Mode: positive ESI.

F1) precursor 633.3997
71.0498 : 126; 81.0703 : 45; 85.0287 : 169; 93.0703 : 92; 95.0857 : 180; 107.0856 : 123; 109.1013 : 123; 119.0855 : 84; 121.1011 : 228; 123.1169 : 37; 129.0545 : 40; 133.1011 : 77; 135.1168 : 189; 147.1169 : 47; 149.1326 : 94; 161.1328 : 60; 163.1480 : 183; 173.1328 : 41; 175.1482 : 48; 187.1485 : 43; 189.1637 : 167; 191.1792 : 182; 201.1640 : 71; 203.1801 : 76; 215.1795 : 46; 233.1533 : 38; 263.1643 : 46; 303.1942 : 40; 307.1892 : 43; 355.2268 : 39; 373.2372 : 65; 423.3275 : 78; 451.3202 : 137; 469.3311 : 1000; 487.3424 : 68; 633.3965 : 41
C36H57O9+; most likely C36H56O9 as [M+H]+. No structure assigned. Estimated probability 0.87.
Peak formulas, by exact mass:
71.0498: C4H7O+
81.0703: C6H9+
85.0287: C4H5O2+
93.0703: C7H9+
95.0857: C7H11+
107.0856: C8H11+
109.1013: C8H13+
119.0855: C9H11+
121.1011: C9H13+
129.0545: C6H9O3+
133.1011: C10H13+
135.1168: C10H15+
147.1169: C11H15+
149.1326: C11H17+
161.1328: C12H17+
163.1480: C12H19+
173.1328: C13H17+
175.1482: C13H19+
187.1485: C14H19+
189.1637: C14H21+
191.1792: C14H23+
201.1640: C15H21+
203.1801: C15H23+
215.1795: C16H23+
263.1643: C16H23O3+
373.2372: C23H33O4+
451.3202: C30H43O3+ (C6H14O6 lost)
469.3311: C30H45O4+ (C6H12O5 lost)
487.3424: C30H47O5+ (C6H10O4 lost)
633.3965: C36H57O9+ (precursor)
Chance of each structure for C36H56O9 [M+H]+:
CC1CCC2(C(=O)O)CCC3(C(=O)O)C(=CCC4C5(C)CCC(OC6OC(C)C(O)C(O)C6O)C(C)(C)C5CCC43C)C2C1C: 15%
Calenduloside E, CC1(C)CCC2(C(=O)O)CCC3(C)C(=CCC4C5(C)CCC(OC6OC(C(=O)O)C(O)C(O)C6O)C(C)(C)C5CCC43C)C2C1: 6%
none of these: 79%

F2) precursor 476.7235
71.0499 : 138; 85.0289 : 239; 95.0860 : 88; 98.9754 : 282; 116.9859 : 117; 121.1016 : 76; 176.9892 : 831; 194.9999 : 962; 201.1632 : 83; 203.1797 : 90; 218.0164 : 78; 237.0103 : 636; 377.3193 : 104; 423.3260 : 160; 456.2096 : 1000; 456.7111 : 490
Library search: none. No confident formula. Fragments with one fitting formula: 121.1016 C9H13+, 95.0860 C7H11+, 85.0289 C4H5O2+.

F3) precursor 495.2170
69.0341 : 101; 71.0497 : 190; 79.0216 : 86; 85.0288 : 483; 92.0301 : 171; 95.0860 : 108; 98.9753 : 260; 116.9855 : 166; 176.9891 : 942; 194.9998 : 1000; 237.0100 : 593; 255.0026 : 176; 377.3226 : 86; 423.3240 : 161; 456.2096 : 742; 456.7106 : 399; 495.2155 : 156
Ion formula probably C32H31O5+. Possibly formed in the source. Some main peaks are unassigned, so the spectrum may be mixed.

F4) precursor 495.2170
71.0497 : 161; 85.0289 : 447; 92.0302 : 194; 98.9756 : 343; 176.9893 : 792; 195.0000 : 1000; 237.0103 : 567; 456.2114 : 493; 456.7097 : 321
Ion formula probably C32H31O5+. Possibly formed in the source. Some main peaks are unassigned, so the spectrum may be mixed.

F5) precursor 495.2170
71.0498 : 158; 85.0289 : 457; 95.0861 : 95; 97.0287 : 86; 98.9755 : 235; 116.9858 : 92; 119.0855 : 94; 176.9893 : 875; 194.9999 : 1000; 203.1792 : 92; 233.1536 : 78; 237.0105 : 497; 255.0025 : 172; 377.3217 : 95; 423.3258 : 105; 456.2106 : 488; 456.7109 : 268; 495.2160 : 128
Ion formula probably C32H31O5+. Possibly formed in the source. Some main peaks are unassigned, so the spectrum may be mixed.

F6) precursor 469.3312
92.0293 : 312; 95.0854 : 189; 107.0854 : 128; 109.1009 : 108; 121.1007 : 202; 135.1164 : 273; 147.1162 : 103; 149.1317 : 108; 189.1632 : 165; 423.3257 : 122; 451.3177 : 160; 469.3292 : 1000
Ion formula C30H45O4+; adduct and structure open. Possibly formed in the source. Estimated probability 1.00.
Peak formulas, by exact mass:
95.0854: C7H11+
107.0854: C8H11+
109.1009: C8H13+
121.1007: C9H13+
135.1164: C10H15+
147.1162: C11H15+
149.1317: C11H17+
189.1632: C14H21+
423.3257: C29H43O2+ (CH2O2 lost)
469.3292: C30H45O4+ (precursor)

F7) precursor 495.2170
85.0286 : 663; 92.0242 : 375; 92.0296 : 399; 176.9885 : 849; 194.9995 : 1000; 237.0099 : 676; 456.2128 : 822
Ion formula probably C32H31O5+. Possibly formed in the source. Some main peaks are unassigned, so the spectrum may be mixed.

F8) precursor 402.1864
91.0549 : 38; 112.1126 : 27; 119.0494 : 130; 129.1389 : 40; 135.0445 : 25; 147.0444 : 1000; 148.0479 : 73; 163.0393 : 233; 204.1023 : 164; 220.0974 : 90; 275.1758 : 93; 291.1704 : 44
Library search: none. Ranked ion formulas (unconfirmed): C17H28N3O8+, score 0.38.

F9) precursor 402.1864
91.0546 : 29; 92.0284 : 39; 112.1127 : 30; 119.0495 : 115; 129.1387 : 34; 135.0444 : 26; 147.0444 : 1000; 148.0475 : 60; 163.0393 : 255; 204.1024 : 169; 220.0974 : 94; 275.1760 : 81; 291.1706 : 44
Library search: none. Ranked ion formulas (unconfirmed): C17H28N3O8+, score 0.43.

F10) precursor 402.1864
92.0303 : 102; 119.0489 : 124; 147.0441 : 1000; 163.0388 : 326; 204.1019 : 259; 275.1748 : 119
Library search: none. Ranked ion formulas (unconfirmed): C17H28N3O8+, score 0.57. Top candidate: [M+H]+ of C17H27N3O8. Under C17H28N3O8+: main product ions: 275.1748 C16H23N2O2+, 204.1019 C12H14NO2+, 163.0388 C9H7O3+, 147.0441 C9H7O2+, 119.0489 C8H7O+.

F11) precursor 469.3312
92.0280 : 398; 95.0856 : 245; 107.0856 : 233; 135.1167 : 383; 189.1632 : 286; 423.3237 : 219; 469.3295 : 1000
Ion formula C30H45O4+; adduct and structure open. Possibly formed in the source. Estimated probability 1.00.
Peak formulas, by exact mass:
95.0856: C7H11+
107.0856: C8H11+
135.1167: C10H15+
189.1632: C14H21+
469.3295: C30H45O4+ (precursor)

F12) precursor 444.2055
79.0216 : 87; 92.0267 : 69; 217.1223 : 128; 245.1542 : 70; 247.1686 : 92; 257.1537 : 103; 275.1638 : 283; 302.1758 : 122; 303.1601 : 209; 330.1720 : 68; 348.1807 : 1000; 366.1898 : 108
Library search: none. Ranked ion formulas (unconfirmed): C21H34NO7S+, score 0.12.

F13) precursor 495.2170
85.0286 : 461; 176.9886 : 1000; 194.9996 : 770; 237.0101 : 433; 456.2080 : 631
Ion formula probably C32H31O5+. Possibly formed in the source. Some main peaks are unassigned, so the spectrum may be mixed.

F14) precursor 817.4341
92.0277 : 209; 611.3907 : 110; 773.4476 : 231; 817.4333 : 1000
Ion formula C42H66NaO14+; adduct and structure open.

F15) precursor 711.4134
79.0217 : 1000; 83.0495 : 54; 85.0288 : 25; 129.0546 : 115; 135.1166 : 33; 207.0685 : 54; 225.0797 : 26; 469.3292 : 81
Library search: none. No confident formula. Fragments with one fitting formula: 129.0546 C6H9O3+, 83.0495 C5H7O+.

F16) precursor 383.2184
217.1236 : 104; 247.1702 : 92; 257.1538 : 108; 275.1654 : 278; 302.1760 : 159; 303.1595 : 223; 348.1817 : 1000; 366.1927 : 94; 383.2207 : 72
Likely calcium adduct ion: CaC15H37NO7+. Estimated probability 0.59.
